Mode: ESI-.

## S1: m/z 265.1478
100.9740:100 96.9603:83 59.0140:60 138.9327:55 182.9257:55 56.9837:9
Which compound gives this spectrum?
Likely formula C12H26O4S ([M-H]-, ion C12H25O4S-). Some main peaks are unassigned, so the spectrum may be mixed. The spectrum may be mixed. RT 6.1 min. CE 30.

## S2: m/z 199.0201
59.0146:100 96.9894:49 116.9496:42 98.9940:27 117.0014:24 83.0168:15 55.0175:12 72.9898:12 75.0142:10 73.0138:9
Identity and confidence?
Low-mass fragments fit 59.0146 C2H3O2-, 55.0175 C3H3O-. The spectrum may be mixed. RT 6.2 min. CE 30.

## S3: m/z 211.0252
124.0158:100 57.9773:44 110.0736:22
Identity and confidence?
Ion formula C9H7O6-; adduct and structure open. Another ion of the same compound would help confirm this. RT 6.1 min. CE 30.

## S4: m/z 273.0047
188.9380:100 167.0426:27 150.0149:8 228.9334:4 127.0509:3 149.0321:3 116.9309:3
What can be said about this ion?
Tentative formulas, best first: C5H11N2O7P2- (score 0.08, explains 75%). RT 6.1 min. CE 30.

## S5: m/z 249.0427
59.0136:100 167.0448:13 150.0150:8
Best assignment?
Best ion formula, uncertain: C12H9O6-. A better scan would help confirm this. The spectrum may be mixed. RT 6.1 min. CE 30.
Peaks: 59.0136: C2H3O2-

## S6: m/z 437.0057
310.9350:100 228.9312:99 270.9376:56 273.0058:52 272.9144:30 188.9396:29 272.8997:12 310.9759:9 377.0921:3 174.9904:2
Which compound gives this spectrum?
Likely inorganic or metal-containing ion. RT 6.1 min. CE 30.

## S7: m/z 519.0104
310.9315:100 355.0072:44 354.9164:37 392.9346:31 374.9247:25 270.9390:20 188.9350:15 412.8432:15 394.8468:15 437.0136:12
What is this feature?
Likely inorganic or metal-containing ion. A better scan would help confirm this. RT 6.1 min. CE 30.

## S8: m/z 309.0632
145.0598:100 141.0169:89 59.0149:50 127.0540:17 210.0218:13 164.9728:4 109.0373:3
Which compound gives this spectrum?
Best ion formula, uncertain: C14H13O8-. Another ion of the same compound would help confirm this. Some main peaks are unassigned, so the spectrum may be mixed. RT 6.1 min. CE 30.

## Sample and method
Instrument: ABI Sciex 6600 TripleTOF
Run type: pooled QC
Method: HILIC, negative mode
Sample metadata: sample source: holobiont; chromatography: HILIC; ACQUITY UPLC BEH Amide (100 x 2.1mm,1.7um); material: Holobiont
Data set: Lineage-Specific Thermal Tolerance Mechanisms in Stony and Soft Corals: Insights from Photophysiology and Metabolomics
